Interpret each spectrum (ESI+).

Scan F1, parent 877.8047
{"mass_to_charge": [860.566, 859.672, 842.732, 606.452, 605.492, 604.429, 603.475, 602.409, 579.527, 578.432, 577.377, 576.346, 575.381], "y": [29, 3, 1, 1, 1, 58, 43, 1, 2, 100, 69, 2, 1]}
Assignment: Ion formula probably C55H106NO6+. What was isolated is the M+1 isotope of that ion. Elutes at 3 s.

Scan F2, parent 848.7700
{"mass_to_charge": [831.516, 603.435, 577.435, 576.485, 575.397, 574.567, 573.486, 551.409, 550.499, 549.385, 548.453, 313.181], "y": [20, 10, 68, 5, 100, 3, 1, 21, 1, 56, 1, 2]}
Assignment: Ion formula probably C53H102NO6+. This scan alone may not settle the call. Some main peaks are unassigned, so the spectrum may be mixed. Elutes at 4 s.

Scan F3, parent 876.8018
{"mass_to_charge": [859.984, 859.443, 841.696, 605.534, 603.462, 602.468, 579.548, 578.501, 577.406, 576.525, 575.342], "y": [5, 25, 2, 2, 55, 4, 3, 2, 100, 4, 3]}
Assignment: Ion formula probably C55H106NO6+. Some main peaks are unassigned, so the spectrum may be mixed. Elutes at 6 s.

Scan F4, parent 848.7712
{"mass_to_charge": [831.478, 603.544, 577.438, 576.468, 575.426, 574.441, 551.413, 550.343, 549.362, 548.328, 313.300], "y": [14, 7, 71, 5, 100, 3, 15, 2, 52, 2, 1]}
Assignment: Ion formula probably C53H102NO6+. This scan alone may not settle the call. Some main peaks are unassigned, so the spectrum may be mixed. Elutes at 12 s.

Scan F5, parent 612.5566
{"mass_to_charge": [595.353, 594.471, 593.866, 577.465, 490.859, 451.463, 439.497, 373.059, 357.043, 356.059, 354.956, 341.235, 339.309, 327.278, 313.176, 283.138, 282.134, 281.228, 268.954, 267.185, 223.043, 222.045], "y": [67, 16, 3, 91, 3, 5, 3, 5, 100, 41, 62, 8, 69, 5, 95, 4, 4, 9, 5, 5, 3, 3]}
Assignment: Ion formula probably C37H74NO5+. Some main peaks are unassigned, so the spectrum may be mixed. Elutes at 14 s.

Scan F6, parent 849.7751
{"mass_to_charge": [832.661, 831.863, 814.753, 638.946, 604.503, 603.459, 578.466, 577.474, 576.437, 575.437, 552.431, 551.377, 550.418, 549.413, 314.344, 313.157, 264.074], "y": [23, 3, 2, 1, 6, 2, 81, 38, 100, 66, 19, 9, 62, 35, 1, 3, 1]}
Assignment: Ion formula probably C53H102NO6+. What was isolated is the M+1 isotope of that ion. Elutes at 20 s.

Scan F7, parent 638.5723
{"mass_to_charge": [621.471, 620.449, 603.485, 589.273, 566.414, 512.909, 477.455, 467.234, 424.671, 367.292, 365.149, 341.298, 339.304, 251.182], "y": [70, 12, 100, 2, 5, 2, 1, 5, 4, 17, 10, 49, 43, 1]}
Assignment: Ion formula probably C39H76NO5+. Some main peaks are unassigned, so the spectrum may be mixed. Elutes at 40 s.

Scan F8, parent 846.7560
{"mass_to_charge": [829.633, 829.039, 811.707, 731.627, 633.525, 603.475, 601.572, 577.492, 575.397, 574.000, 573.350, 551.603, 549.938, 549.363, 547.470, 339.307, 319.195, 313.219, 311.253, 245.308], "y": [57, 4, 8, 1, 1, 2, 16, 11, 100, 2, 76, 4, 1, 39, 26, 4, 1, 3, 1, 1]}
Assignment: Ion formula probably C53H100NO6+. Some main peaks are unassigned, so the spectrum may be mixed. Elutes at 54 s.

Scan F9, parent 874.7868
{"mass_to_charge": [858.202, 857.580, 839.755, 603.577, 603.069, 601.544, 600.879, 577.453, 575.508, 544.370, 339.253, 313.317], "y": [2, 75, 7, 25, 5, 79, 3, 49, 100, 1, 4, 1], "assignment": ["", "", "C55H99O5+ (loss of H2O + NH3)", "C40H75O3+", "", "C36H73O6+", "", "", "C37H67O4+", "", "", ""]}
Assignment: Ion formula probably C55H104NO6+. Elutes at 73 s.

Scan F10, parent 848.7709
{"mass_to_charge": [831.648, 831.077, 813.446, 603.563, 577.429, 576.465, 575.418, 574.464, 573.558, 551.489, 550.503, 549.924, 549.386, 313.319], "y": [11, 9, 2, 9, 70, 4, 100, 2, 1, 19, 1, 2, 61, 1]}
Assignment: Ion formula probably C53H102NO6+. This scan alone may not settle the call. Some main peaks are unassigned, so the spectrum may be mixed. Elutes at 85 s.

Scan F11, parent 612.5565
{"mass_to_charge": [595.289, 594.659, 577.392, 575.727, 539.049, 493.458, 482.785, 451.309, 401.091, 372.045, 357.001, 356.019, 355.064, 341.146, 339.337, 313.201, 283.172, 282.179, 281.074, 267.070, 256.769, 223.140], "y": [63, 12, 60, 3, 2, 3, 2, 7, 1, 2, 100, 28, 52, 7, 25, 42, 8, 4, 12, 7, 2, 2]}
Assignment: Ion formula probably C37H74NO5+. This scan alone may not settle the call. Some main peaks are unassigned, so the spectrum may be mixed. Elutes at 86 s.

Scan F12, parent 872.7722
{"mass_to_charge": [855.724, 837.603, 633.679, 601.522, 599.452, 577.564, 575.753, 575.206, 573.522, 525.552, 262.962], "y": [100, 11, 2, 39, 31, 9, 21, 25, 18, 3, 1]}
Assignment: Ion formula probably C55H102NO6+. Elutes at 101 s.

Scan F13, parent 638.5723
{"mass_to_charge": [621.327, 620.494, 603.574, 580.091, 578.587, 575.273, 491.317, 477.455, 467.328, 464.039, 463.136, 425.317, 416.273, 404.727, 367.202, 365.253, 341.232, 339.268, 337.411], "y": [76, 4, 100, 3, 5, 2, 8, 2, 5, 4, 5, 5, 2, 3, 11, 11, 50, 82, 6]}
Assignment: Ion formula probably C39H76NO5+. This scan alone may not settle the call. Some main peaks are unassigned, so the spectrum may be mixed. Elutes at 106 s.

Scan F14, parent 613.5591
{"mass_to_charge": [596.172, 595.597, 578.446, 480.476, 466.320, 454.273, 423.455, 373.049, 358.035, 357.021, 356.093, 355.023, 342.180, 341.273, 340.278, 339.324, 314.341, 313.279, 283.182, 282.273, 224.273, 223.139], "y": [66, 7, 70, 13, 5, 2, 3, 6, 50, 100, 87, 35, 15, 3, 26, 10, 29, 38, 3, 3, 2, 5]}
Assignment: Ion formula probably C37H74NO5+. What was isolated is the M+1 isotope of that ion. Elutes at 112 s.

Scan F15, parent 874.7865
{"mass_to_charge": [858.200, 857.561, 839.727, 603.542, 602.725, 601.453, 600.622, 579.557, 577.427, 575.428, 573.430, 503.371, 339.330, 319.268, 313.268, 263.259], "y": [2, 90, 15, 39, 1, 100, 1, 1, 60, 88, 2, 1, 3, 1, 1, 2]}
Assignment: Ion formula probably C55H104NO6+. Some main peaks are unassigned, so the spectrum may be mixed. Elutes at 144 s.

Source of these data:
Sample origin: Mus musculus
MS platform: LTQ-FT Thermo Scientific
Study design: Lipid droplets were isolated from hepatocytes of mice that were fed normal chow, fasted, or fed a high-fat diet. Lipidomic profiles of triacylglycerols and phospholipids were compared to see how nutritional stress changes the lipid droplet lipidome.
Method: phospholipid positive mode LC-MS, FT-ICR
Treatment: fed high-fat diet
Material: hepatocyte lipid droplets
Genotype: wild type
Dataset: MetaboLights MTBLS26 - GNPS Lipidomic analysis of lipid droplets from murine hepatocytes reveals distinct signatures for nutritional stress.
Tags: murine
